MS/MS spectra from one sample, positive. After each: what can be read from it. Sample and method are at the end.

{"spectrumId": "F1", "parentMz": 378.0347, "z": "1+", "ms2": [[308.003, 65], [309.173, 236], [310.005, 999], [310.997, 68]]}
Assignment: Likely inorganic or metal-containing ion. This scan alone may not settle the call. Confidence 0.78. Eluted at 8.7 min. CE 35.

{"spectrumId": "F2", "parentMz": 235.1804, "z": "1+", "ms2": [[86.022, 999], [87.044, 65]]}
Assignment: Tentative composition C14H23N2O+. Much of the strong signal is not assigned to this ion. Eluted at 8.6 min. CE 35.

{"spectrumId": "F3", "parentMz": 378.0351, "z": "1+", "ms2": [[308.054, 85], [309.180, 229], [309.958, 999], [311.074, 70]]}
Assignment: Likely inorganic or metal-containing ion. This scan alone may not settle the call. Confidence 0.78. Eluted at 8.6 min. CE 35.

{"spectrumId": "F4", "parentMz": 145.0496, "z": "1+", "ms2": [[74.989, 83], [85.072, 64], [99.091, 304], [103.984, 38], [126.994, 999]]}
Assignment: Tentative composition C6H9O4+. This scan alone may not settle the call. Much of the strong signal is not assigned to this ion. Eluted at 8.6 min. CE 35.

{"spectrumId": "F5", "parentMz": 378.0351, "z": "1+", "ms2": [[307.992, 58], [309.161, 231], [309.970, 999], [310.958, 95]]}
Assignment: Likely inorganic or metal-containing ion. Confidence 0.80. Eluted at 8.8 min. CE 35.

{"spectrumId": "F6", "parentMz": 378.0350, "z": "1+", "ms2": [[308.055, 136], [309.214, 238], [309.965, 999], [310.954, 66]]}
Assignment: Likely inorganic or metal-containing ion. This scan alone may not settle the call. Confidence 0.78. Eluted at 8.6 min. CE 35.

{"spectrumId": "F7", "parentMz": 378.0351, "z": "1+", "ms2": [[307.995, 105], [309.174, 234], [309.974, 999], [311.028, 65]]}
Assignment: Likely inorganic or metal-containing ion. Confidence 0.80. Eluted at 8.7 min. CE 35.

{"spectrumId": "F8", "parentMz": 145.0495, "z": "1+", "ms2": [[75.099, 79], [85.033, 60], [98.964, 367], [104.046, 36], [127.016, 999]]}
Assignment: Tentative composition C6H9O4+. This scan alone may not settle the call. Much of the strong signal is not assigned to this ion. Eluted at 8.7 min. CE 35.

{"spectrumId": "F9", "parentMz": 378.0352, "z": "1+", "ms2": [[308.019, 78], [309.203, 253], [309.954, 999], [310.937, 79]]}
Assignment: Likely inorganic or metal-containing ion. Confidence 0.80. Eluted at 9.0 min. CE 35.

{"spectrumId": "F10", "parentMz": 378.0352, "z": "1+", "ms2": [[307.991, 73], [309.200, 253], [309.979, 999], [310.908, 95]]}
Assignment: Likely inorganic or metal-containing ion. Confidence 0.80. Eluted at 8.7 min. CE 35.

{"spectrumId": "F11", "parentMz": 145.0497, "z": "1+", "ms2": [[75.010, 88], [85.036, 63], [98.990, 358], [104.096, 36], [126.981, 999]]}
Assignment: Tentative composition C6H9O4+. This scan alone may not settle the call. Much of the strong signal is not assigned to this ion. Eluted at 8.6 min. CE 35.

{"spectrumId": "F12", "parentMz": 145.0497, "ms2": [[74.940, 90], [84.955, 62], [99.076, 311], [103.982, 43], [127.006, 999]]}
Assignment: Tentative composition C6H9O4+. This scan alone may not settle the call. Much of the strong signal is not assigned to this ion. Eluted at 8.7 min. CE 35.

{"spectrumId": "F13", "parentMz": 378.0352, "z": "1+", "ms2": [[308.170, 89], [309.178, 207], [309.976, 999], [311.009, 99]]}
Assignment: Likely inorganic or metal-containing ion. This scan alone may not settle the call. Confidence 0.78. Eluted at 8.6 min. CE 35.

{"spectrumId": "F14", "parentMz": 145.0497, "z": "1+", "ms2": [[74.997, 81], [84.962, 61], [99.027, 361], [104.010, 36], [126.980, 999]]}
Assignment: Tentative composition C6H9O4+. This scan alone may not settle the call. Much of the strong signal is not assigned to this ion. Eluted at 8.8 min. CE 35.

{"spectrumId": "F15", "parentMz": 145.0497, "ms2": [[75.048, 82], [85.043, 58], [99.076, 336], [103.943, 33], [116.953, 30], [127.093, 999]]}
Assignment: Tentative composition C6H9O4+. This scan alone may not settle the call. Much of the strong signal is not assigned to this ion. Eluted at 8.7 min. CE 35.

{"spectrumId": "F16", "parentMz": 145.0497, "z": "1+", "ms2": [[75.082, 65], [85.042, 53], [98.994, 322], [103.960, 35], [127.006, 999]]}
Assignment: Ion formula C6H9O4+; adduct and structure open. This scan alone may not settle the call. Much of the strong signal is not assigned to this ion. Eluted at 8.6 min. CE 35.

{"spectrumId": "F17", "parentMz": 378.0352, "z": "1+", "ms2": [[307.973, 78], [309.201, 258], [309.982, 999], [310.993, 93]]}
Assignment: Likely inorganic or metal-containing ion. Confidence 0.80. Eluted at 9.0 min. CE 35.

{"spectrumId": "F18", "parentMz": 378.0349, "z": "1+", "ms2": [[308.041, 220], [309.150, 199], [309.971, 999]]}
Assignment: Likely inorganic or metal-containing ion. This scan alone may not settle the call. Confidence 0.78. Eluted at 8.9 min. CE 35.

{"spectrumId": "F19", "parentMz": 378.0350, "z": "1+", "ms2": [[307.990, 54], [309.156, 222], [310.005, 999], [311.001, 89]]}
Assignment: Likely inorganic or metal-containing ion. This scan alone may not settle the call. Confidence 0.78. Eluted at 8.9 min. CE 35.

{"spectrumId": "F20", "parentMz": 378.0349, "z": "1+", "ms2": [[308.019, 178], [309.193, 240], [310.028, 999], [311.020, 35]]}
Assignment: Likely inorganic or metal-containing ion. This scan alone may not settle the call. Confidence 0.78. Eluted at 8.9 min. CE 35.

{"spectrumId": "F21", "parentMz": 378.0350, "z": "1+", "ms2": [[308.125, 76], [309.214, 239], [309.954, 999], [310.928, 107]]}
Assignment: Likely inorganic or metal-containing ion. This scan alone may not settle the call. Confidence 0.78. Eluted at 8.9 min. CE 35.

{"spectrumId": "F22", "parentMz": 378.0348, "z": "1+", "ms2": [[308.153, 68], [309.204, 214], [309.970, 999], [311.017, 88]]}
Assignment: Likely inorganic or metal-containing ion. This scan alone may not settle the call. Confidence 0.78. Eluted at 8.8 min. CE 35.

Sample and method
Listed for the study as a whole: Jatropha curcas, blank sample
Mass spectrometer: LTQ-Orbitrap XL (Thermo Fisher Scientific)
Sample: isolate: KDRI2022_SE15_JC0004; dev stage: stage 4; tissue: fruit; organism: Jatropha curcas
Data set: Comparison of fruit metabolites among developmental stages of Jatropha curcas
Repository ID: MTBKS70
